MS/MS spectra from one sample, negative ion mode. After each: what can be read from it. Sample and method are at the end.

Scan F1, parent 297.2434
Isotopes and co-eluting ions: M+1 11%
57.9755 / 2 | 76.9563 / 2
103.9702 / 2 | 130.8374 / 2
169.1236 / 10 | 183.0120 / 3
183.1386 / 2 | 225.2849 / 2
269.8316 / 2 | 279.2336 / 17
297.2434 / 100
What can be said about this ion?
C18H33O3-; most likely C18H34O3 as [M-H]-. No structure assigned. Likely class: Fatty Acyls. A better scan would help confirm this. Confidence 0.91. Elutes at 5.6 min. Collision energy 30.
Peak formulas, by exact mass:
169.1236: C10H17O2-
183.1386: C11H19O2-
279.2336: C18H31O2- (H2O lost)
297.2434: C18H33O3- (precursor)

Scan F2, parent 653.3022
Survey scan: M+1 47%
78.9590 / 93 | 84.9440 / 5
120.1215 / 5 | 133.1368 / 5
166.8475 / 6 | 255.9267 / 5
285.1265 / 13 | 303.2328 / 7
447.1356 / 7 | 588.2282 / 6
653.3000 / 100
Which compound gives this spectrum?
Tentative composition C33H51O9P2-. Confidence 0.64. Elutes at 5.5 min. Collision energy 30.
Peak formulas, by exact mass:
78.9590: O3P-
285.1265: C14H22O4P-
303.2328: C20H31O2-
447.1356: C19H29O8P2-
653.3000: C33H51O9P2- (precursor)

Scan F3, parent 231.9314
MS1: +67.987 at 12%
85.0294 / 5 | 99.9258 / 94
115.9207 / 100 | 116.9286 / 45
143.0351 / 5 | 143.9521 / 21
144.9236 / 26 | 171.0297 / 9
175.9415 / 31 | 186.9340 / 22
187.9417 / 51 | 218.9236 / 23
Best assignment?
Reads as inorganic or metal-containing ion. Confidence 0.80. Elutes at 5.4 min. Collision energy 30.

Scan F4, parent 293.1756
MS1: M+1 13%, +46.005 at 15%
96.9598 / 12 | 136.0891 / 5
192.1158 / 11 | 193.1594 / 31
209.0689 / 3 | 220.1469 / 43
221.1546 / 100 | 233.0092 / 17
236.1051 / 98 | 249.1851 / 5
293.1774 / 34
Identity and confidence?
Likely CC(C)(C)C1=CC(O)(CCC(=O)O)C=C(C(C)(C)C)C1=O or a close isomer (C17H26O4, [M-H]-). Likely class: Prenol lipids. Confidence 0.82. Elutes at 5.6 min. Collision energy 30.
Peak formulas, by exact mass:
192.1158: C12H16O2-•
193.1594: C13H21O-
220.1469: C14H20O2-•
221.1546: C14H21O2- (C3H4O2 lost)
236.1051: C13H16O4-•
249.1851: C16H25O2- (CO2 lost)
293.1774: C17H25O4- (precursor)
Chance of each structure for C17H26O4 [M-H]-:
CC(C)(C)C1=CC(O)(CCC(=O)O)C=C(C(C)(C)C)C1=O 0.44
none of these 0.56

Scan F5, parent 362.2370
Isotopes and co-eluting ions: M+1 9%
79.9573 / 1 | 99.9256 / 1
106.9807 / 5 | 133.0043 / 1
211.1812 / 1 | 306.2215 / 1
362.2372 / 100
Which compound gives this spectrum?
Formula candidates: C18H36NO4S- (score 0.32, explains 43%). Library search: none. Elutes at 5.6 min. Collision energy 30.

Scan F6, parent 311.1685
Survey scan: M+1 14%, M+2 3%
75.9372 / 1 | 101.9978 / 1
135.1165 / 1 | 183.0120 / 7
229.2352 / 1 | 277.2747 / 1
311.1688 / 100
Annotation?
Tentative composition C17H27O3S-. Confidence 0.66. Elutes at 5.5 min. Collision energy 30.
Peak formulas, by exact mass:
183.0120: C8H7O3S-
311.1688: C17H27O3S- (precursor)
Chance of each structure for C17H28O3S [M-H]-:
C11-LAS, CCCCCCC(CCCC)c1ccc(S(=O)(=O)O)cc1 0.17
4-undecan-3-ylbenzenesulfonic acid, CCCCCCCCC(CC)c1ccc(S(=O)(=O)O)cc1 0.10
4-undecylbenzenesulfonic acid, CCCCCCCCCCCc1ccc(S(=O)(=O)O)cc1 0.04
none of these 0.69

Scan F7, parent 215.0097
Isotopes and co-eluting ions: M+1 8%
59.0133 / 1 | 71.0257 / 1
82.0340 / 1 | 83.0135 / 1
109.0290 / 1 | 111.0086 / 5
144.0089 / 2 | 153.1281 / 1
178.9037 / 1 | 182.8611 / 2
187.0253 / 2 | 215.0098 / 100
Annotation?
Tentative composition C10H3N2O4-. Elutes at 5.7 min. Collision energy 30.

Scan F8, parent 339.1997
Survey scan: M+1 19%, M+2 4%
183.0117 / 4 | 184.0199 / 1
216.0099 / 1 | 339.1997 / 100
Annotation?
Tentative composition C19H31O3S-. Confidence 0.53. Elutes at 5.8 min. Collision energy 30.
Peak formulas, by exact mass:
183.0117: C8H7O3S-
184.0199: C8H8O3S-•
339.1997: C19H31O3S- (precursor)
Chance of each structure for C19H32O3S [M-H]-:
4-(5-methyldodecan-3-yl)benzenesulfonic acid, CCCCCCCC(C)CC(CC)c1ccc(S(=O)(=O)O)cc1 0.09
4-tridecan-3-ylbenzenesulfonic acid, CCCCCCCCCCC(CC)c1ccc(S(=O)(=O)O)cc1 0.03
4-tridecylbenzenesulfonic acid, CCCCCCCCCCCCCc1ccc(S(=O)(=O)O)cc1 0.03
none of these 0.85

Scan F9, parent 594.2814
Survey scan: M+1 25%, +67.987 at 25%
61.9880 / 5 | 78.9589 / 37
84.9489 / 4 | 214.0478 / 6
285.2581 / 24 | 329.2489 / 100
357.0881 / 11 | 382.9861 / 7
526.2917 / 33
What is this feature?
Likely the lipid LPE 22:5 (C27H46NO7P, [M-H+HCOONa]-). This ion alone may not settle the call. Confidence 0.71. Elutes at 5.8 min. Collision energy 30.
Peak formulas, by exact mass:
78.9589: O3P-
285.2581: C21H33-
329.2489: C22H33O2-

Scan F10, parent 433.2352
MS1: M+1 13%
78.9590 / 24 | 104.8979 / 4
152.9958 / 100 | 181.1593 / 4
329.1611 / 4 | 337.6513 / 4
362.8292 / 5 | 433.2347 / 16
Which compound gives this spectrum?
Tentatively the lipid LPA 18:2 (C21H39O7P, [M-H]-). Confidence 0.84. Elutes at 5.4 min. Collision energy 30.
Peak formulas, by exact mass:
78.9590: O3P-
152.9958: C3H6O5P-
433.2347: C21H38O7P- (precursor)

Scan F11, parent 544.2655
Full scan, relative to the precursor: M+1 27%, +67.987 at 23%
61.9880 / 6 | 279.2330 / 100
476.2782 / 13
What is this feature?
Likely the lipid LPE 18:2 (C23H44NO7P, [M-H+HCOONa]-). This ion alone may not settle the call. Confidence 0.74. Elutes at 5.5 min. Collision energy 30.
Peak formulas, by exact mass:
279.2330: C18H31O2-
476.2782: C23H43NO7P- (CHNaO2 lost)

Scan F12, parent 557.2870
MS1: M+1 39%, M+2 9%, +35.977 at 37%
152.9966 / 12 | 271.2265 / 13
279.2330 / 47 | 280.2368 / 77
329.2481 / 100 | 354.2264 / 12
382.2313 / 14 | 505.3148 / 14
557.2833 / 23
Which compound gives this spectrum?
Tentatively the lipid LPG 22:5 (C28H47O9P, [M-H]-). Confidence 0.65. Elutes at 5.4 min. Collision energy 30.
Peak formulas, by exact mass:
152.9966: C3H6O5P-
279.2330: C18H31O2-
329.2481: C22H33O2-
557.2833: C28H46O9P- (precursor)

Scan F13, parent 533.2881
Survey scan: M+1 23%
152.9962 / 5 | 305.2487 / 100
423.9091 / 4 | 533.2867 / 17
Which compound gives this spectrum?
Likely the lipid LPG 20:3 (C26H47O9P, [M-H]-). Confidence 0.72. Elutes at 5.3 min. Collision energy 30.
Peak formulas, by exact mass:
152.9962: C3H6O5P-
305.2487: C20H33O2-
533.2867: C26H46O9P- (precursor)

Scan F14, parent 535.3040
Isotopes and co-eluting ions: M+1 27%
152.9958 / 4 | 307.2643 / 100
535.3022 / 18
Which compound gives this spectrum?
Likely the lipid LPG 20:2 (C26H49O9P, [M-H]-). Confidence 0.78. Elutes at 5.9 min. Collision energy 30.
Peak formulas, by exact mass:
307.2643: C20H35O2-
535.3022: C26H48O9P- (precursor)

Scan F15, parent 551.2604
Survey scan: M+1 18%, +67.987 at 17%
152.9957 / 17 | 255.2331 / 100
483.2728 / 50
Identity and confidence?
Tentatively the lipid LPG 16:0 (C22H45O9P, [M-H+HCOONa]-). This ion alone may not settle the call. Confidence 0.65. Elutes at 5.8 min. Collision energy 30.
Peak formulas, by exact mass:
255.2331: C16H31O2-
483.2728: C22H44O9P- (CHNaO2 lost)

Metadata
Mass spectrometer: Thermo Q Exactive Orbitrap
Study design: Heart lipidomics of wild type and CHCHD10 S55L heterozygous knock-in mice fed a control or high fat diet from in utero until 75 days. The study tests how high fat diet alters the heart lipid profile in mutant versus wild type mice.
Method: negative mode
Run type: pooled QC
Run details: sample source: Heart; chromatography: Reversed phase; Imtakt Cadenza CD-C18 (150 x 2.1mm, 3um); treatment: High Fat Diet
Project: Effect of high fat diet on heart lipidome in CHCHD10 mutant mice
